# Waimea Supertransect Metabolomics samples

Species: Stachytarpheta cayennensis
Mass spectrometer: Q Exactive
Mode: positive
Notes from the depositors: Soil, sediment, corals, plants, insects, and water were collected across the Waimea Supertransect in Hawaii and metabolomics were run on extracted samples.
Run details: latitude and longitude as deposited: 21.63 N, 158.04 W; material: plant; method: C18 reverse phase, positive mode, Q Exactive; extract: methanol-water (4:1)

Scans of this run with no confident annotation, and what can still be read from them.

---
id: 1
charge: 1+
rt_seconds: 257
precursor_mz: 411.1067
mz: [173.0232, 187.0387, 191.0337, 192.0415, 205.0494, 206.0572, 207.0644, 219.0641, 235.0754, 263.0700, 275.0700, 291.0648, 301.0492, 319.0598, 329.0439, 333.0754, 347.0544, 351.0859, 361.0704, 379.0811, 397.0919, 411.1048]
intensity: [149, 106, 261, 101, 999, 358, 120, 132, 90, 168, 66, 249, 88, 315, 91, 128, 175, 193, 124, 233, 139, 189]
assignment: [null, "C11H7O3+", "C10H7O4+", "C10H8O4+•", "C11H9O4+", "C11H10O4+•", null, null, "C16H11O2+ (loss of C6H8O6)", "C17H11O3+ (loss of C5H8O5)", "C18H11O3+ (loss of C4H8O5)", "C18H11O4+ (loss of C4H8O4)", null, "C19H11O5+ (loss of C3H8O3)", null, "C20H13O5+ (loss of C2H6O3)", null, "C20H15O6+ (loss of C2H4O2)", "C21H13O6+ (loss of CH6O2)", "C21H15O7+ (loss of CH4O)", "C21H17O8+ (loss of CH2)", "C22H19O8+ (precursor)"]
ID: Ion formula probably C22H19O8+.

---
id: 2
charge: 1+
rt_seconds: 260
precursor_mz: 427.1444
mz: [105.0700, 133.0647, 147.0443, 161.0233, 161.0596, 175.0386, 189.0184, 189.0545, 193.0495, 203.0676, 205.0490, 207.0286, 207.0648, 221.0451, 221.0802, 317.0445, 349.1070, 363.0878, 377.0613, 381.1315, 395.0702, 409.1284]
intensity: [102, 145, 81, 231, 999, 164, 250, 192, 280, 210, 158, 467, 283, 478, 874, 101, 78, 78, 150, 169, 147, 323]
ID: By mass alone: 133.0647 C9H9O+, 105.0700 C8H9+.

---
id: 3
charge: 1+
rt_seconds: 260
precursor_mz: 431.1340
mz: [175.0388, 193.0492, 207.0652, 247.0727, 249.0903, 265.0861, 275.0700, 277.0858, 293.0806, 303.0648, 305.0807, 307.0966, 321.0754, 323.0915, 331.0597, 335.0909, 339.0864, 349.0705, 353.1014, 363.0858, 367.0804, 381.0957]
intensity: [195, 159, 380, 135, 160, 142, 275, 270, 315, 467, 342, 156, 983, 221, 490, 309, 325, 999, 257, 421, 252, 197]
assignment: ["C10H7O3+", "C10H9O4+", "C11H11O4+", null, null, "C17H13O3+ (loss of C5H10O6)", null, "C18H13O3+ (loss of C4H10O6)", "C18H13O4+ (loss of C4H10O5)", null, "C19H13O4+ (loss of C3H10O5)", "C19H15O4+ (loss of C3H8O5)", "C19H13O5+ (loss of C3H10O4)", "C19H15O5+ (loss of C3H8O4)", "C20H11O5+ (loss of C2H12O4)", null, "C19H15O6+ (loss of C3H8O3)", "C20H13O6+ (loss of C2H10O3)", null, null, null, null]
ID: Likely formula C22H22O9 ([M+H]+, ion C22H23O9+).

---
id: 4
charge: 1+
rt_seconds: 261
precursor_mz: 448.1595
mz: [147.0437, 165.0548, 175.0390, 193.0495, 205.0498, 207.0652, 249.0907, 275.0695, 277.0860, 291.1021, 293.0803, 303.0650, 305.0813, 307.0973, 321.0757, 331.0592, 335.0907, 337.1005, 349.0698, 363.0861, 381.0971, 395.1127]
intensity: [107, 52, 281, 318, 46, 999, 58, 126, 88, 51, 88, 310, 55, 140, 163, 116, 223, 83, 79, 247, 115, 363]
assignment: ["C9H7O2+", "C9H9O3+", "C10H7O3+", "C10H9O4+", "C11H9O4+", "C11H11O4+", "C17H13O2+ (loss of C5H13NO7)", null, null, "C19H15O3+ (loss of C3H11NO6)", null, "C19H11O4+ (loss of C3H15NO5)", "C19H13O4+ (loss of C3H13NO5)", "C19H15O4+ (loss of C3H11NO5)", "C19H13O5+ (loss of C3H13NO4)", null, null, null, null, "C21H15O6+ (loss of CH11NO3)", "C21H17O7+ (loss of CH9NO2)", "C22H19O7+ (loss of 2 H2O + NH3)"]
ID: Ion formula probably C22H26NO9+. Another ion of the same compound would help confirm this.

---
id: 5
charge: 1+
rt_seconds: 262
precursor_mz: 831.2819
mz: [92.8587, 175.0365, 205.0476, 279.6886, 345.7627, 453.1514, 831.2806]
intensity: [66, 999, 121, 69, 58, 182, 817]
assignment: [null, "C8H8NaO3+", "C9H10NaO4+", null, null, "C23H26NaO8+", "C42H48NaO16+ (precursor)"]
ID: Likely formula C42H48O16 ([M+Na]+, ion C42H48NaO16+).
Structure candidates for C42H48O16 [M+Na]+, most likely first: COc1cc(C(=O)C(CO)Oc2c(OC)cc(C3OCC4C(c5cc(OC)c(OC(CO)C(O)c6ccc(O)c(OC)c6)c(OC)c5)OCC34)cc2OC)ccc1O (in silico), p=0.07; COc1cc(C(=O)C(CO)Oc2ccc(C(O)C(CO)Oc3c(OC)cc(C4OCC5C(c6cc(OC)c(O)c(OC)c6)OCC45)cc3OC)cc2OC)ccc1O (in silico), p=0.03; COc1cc(C(=O)C(CO)Oc2c(OC)cc(C3OCC4C(c5cc(OC)c(OC(CO)C(O)c6cccc(O)c6OC)c(OC)c5)OCC34)cc2OC)ccc1O (in silico), p=0.03; not listed, p=0.87

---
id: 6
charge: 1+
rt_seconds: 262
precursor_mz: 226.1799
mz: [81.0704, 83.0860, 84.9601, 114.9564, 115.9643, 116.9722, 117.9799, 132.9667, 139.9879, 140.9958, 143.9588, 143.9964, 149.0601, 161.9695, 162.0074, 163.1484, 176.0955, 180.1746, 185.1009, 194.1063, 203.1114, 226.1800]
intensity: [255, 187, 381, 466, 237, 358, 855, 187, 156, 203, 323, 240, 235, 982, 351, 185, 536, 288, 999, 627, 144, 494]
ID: Ion formula probably C13H24NO2+. Some main peaks are unassigned, so the spectrum may be mixed.

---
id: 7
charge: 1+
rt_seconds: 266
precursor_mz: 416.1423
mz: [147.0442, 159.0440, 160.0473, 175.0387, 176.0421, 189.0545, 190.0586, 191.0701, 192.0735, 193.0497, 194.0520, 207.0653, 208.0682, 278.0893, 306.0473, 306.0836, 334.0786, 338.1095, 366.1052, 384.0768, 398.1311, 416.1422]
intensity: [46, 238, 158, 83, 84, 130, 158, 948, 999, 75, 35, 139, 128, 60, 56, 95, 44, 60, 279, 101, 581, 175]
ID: Ion formula probably C22H23O8+. The selected precursor is its M+1 isotope peak.

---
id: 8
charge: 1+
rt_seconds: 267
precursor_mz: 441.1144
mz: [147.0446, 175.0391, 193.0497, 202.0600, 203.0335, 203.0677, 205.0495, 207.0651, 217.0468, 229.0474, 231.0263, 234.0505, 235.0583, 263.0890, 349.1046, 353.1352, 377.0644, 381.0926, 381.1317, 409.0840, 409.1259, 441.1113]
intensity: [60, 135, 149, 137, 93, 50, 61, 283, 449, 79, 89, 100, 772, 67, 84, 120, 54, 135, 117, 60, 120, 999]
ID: Ranked ion formulas (unconfirmed): C19H25N2O6S2+, score 0.66. The first would be C19H24N2O6S2 as [M+H]+. Assuming C19H25N2O6S2+: fragments: 377.0644 C17H17N2O4S2+, 353.1352 C17H25N2O2S2+, 349.1046 C17H21N2O2S2+, 229.0474 C9H13N2OS2+, 207.0651 C11H11O4+, 205.0495 C11H9O4+, 203.0677 C8H15N2S2+, 193.0497 C10H9O4+, 175.0391 C10H7O3+, 147.0446 C9H7O2+.

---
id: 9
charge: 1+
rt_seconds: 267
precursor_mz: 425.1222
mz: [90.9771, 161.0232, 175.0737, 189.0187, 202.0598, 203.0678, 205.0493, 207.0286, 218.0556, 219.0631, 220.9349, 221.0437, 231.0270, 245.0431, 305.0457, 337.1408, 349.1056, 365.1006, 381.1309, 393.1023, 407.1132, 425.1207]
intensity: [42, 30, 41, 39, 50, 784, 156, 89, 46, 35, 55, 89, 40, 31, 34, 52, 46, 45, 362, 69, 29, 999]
assignment: [null, null, "C9H12NaO2+", null, null, "C10H12NaO3+", "C11H9O4+", "C10H7O5+", null, "C10H12NaO4+", null, null, "C10H8NaO5+ (loss of C11H14O3)", null, null, "C19H22NaO4+ (loss of C2O4)", "C19H18NaO5+ (loss of C2H4O3)", "C19H18NaO6+ (loss of C2H4O2)", "C20H22NaO6+ (loss of CO2)", null, null, "C21H22NaO8+ (precursor)"]
ID: Ion formula probably C21H22NaO8+.

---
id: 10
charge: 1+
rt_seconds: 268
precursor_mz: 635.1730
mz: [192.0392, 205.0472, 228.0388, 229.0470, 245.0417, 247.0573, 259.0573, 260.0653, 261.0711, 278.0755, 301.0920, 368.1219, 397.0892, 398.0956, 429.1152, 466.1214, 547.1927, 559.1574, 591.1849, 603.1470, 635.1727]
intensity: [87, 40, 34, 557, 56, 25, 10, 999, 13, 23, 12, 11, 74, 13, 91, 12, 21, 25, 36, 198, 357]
assignment: [null, "C9H10NaO4+", null, "C11H10NaO4+", "C11H10NaO5+", null, null, "C12H13NaO5+•", null, null, null, null, "C19H18NaO8+", null, "C20H22NaO9+", null, null, null, null, "C30H28NaO12+ (loss of CH4O)", "C31H32NaO13+ (precursor)"]
ID: Ion formula probably C31H32NaO13+.

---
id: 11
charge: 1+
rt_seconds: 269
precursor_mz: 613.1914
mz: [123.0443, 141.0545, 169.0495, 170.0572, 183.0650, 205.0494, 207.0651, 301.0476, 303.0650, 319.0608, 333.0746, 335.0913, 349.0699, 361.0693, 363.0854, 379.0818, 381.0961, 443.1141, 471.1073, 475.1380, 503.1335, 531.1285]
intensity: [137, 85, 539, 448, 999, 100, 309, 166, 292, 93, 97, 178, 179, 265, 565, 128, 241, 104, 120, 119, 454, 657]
assignment: ["C7H7O2+", "C7H9O3+", "C8H9O4+", "C8H10O4+•", "C9H11O4+", "C11H9O4+", "C11H11O4+", null, "C19H11O4+", "C19H11O5+", null, "C20H15O5+", null, null, null, "C21H15O7+", null, null, null, null, "C28H23O9+ (loss of C3H10O4)", "C29H23O10+ (loss of C2H10O3)"]
ID: Likely formula C31H32O13 ([M+H]+, ion C31H33O13+).

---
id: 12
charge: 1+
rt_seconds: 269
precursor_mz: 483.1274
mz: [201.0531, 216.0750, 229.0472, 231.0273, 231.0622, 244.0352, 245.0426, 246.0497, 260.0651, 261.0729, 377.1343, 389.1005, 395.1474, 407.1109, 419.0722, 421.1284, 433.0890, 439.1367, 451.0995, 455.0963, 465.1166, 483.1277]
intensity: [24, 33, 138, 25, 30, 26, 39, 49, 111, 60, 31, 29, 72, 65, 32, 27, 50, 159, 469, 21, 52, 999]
assignment: ["C10H10NaO3+", null, "C11H10NaO4+", "C10H8NaO5+", null, null, "C11H10NaO5+", "C11H11NaO5+•", null, null, null, "C21H18NaO6+ (loss of C2H6O4)", "C21H24NaO6+ (loss of C2O4)", "C21H20NaO7+ (loss of C2H4O3)", null, null, null, "C22H24NaO8+ (loss of CO2)", "C22H20NaO9+ (loss of CH4O)", "C21H20NaO10+ (loss of C2H4)", "C23H22NaO9+ (loss of H2O)", "C23H24NaO10+ (precursor)"]
ID: Ion formula probably C23H24NaO10+.

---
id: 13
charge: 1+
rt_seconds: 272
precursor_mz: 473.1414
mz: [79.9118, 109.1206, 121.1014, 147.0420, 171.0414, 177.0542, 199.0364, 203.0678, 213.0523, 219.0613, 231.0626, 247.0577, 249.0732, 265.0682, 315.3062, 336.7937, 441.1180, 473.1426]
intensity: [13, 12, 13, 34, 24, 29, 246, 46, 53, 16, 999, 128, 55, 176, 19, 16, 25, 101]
assignment: [null, null, null, null, null, null, "C10H8NaO3+", "C10H12NaO3+", "C11H10NaO3+", null, "C11H12NaO4+", "C11H12NaO5+", "C11H14NaO5+", "C11H14NaO6+", null, null, null, "C22H26NaO10+ (precursor)"]
ID: Likely formula C22H26O10 ([M+Na]+, ion C22H26NaO10+).

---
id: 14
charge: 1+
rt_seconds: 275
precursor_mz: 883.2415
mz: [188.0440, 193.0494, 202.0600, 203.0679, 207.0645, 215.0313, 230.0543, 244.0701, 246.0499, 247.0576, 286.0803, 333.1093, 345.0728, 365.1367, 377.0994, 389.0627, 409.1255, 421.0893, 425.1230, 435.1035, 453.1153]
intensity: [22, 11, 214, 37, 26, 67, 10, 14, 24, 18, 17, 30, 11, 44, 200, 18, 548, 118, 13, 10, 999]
assignment: [null, null, "C10H11NaO3+•", null, null, "C10H8NaO4+", null, null, null, null, null, null, null, "C20H22NaO5+", "C20H18NaO6+", null, "C21H22NaO7+", "C21H18NaO8+", null, null, "C22H22NaO9+"]
ID: Ion formula probably C44H44NaO18+.

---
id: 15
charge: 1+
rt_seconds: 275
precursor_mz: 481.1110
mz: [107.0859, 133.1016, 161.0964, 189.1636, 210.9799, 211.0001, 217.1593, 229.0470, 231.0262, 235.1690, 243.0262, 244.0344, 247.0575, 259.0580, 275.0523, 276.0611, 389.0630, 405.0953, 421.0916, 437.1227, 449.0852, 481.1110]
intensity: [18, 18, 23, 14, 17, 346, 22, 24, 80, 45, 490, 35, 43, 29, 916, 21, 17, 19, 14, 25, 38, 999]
assignment: [null, null, null, null, null, null, null, null, "C10H8NaO5+", null, "C11H8NaO5+", null, "C11H12NaO5+", null, "C12H12NaO6+", null, null, null, null, null, "C22H18NaO9+ (loss of CH4O)", "C23H22NaO10+ (precursor)"]
ID: Ion formula probably C23H22NaO10+. Another ion of the same compound would help confirm this.

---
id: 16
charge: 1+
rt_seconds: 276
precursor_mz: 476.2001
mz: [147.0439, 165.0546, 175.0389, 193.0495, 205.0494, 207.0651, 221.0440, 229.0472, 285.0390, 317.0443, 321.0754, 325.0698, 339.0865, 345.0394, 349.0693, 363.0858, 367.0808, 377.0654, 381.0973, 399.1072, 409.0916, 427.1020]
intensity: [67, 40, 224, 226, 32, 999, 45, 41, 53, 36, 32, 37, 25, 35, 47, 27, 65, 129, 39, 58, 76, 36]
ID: Likely metal adduct ion.

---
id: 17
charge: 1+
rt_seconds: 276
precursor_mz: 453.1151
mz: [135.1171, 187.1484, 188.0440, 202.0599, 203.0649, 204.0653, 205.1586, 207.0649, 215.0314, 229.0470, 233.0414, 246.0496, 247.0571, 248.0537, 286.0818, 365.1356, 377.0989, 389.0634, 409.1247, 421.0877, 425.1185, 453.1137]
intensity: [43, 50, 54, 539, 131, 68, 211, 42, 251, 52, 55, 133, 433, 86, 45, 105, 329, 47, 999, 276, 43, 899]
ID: Ranked ion formulas (unconfirmed): C20H25N2O6S2+, score 0.26.

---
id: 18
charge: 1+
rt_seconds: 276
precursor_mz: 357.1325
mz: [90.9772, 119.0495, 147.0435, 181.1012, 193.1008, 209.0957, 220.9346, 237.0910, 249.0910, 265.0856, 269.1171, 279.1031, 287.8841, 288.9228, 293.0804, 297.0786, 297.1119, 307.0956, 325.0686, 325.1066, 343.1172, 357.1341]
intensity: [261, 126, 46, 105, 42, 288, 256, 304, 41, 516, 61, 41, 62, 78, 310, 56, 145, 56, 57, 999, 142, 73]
assignment: [null, "C8H7O+", "C9H7O2+", "C14H13+ (loss of C6H8O6)", "C15H13+ (loss of C5H8O6)", "C15H13O+ (loss of C5H8O5)", null, "C16H13O2+ (loss of C4H8O4)", "C17H13O2+ (loss of C3H8O4)", "C17H13O3+ (loss of C3H8O3)", "C17H17O3+ (loss of C3H4O3)", "C18H15O3+ (loss of C2H6O3)", null, null, null, null, "C18H17O4+ (loss of C2H4O2)", null, null, "C19H17O5+ (loss of CH4O)", "C19H19O6+ (loss of CH2)", "C20H21O6+ (precursor)"]
ID: Likely formula C20H20O6 ([M+H]+, ion C20H21O6+).

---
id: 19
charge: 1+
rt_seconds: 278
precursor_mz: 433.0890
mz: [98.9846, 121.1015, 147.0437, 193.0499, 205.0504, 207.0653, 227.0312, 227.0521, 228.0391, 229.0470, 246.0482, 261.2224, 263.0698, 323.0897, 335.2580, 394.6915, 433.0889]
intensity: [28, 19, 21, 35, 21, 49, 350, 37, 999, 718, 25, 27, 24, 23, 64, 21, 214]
assignment: [null, null, null, null, null, "C11H11O4+", "C11H8NaO4+", null, "C11H9NaO4+•", "C11H10NaO4+", null, null, null, null, null, null, "C22H18NaO8+ (precursor)"]
ID: Ion formula probably C22H18NaO8+.

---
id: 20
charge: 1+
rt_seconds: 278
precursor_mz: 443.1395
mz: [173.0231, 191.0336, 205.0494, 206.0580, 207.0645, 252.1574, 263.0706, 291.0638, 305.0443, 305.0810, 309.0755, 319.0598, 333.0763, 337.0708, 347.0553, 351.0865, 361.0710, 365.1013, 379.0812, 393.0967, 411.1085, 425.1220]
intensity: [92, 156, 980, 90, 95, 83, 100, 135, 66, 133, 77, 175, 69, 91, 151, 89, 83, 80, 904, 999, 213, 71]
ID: Likely metal adduct ion.

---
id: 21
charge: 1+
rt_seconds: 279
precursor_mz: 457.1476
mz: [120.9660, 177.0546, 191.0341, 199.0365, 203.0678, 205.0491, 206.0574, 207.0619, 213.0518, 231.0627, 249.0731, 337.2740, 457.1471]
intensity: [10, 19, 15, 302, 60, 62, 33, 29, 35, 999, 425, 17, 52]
assignment: [null, null, null, "C10H8NaO3+", "C10H12NaO3+", "C11H9O4+", null, null, null, "C11H12NaO4+", "C11H14NaO5+", null, "C22H26NaO9+ (precursor)"]
ID: Likely formula C22H26O9 ([M+Na]+, ion C22H26NaO9+).

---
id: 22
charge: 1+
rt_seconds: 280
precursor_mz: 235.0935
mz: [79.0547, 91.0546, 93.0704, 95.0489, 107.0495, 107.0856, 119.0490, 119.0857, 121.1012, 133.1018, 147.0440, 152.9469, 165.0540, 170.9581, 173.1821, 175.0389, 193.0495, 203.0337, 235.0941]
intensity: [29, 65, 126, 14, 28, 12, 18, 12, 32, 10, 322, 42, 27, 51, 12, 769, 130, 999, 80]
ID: Ion formula probably C11H16NaO4+. A better scan would help confirm this. Some main peaks are unassigned, so the spectrum may be mixed.
